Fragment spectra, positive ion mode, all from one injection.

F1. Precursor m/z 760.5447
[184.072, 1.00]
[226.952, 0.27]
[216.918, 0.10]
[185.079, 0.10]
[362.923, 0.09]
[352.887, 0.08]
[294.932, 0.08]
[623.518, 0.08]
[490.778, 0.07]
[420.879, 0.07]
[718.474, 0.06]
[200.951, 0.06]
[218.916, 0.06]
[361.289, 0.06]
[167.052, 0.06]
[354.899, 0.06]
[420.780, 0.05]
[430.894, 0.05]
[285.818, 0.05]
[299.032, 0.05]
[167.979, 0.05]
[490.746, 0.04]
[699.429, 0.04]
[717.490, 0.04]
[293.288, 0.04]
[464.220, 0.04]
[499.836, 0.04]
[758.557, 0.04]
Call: Ion formula probably C41H79NO9P+. RT 9.0 min.
Fragment ions: m/z 184.072 C5H15NO4P+; m/z 185.079 C9H13O4+; m/z 293.288 C20H37O+

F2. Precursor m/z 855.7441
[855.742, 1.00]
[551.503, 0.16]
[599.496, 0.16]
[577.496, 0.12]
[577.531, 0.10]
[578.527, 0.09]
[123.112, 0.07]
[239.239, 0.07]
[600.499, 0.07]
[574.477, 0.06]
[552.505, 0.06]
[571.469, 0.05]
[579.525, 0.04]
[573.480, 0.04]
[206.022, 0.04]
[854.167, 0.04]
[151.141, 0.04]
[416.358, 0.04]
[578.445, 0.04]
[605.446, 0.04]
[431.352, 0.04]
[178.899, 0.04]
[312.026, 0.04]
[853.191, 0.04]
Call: Ion formula probably C55H99O6+. RT 9.2 min.

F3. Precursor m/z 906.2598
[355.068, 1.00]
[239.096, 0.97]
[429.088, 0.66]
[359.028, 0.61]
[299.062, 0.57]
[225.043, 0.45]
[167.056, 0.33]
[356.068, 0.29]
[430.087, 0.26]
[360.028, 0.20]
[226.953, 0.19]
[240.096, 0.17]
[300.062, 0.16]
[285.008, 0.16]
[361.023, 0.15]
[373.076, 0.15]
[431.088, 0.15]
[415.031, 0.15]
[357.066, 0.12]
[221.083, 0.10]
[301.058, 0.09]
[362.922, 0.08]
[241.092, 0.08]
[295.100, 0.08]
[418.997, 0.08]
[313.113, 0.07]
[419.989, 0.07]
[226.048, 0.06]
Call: Likely siloxane background ion. RT 11.0 min.

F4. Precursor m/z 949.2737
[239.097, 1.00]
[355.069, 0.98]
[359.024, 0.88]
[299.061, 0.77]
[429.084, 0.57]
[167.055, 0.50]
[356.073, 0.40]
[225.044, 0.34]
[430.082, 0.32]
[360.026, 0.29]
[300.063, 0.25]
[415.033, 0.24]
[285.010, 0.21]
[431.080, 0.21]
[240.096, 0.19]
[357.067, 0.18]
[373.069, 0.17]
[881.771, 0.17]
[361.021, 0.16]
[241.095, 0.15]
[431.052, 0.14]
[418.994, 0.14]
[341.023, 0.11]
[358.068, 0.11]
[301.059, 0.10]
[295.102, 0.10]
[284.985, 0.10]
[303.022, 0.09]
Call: Likely siloxane background ion. RT 11.0 min.

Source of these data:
Source given for the study: animalia
Instrument: maXis
Preparation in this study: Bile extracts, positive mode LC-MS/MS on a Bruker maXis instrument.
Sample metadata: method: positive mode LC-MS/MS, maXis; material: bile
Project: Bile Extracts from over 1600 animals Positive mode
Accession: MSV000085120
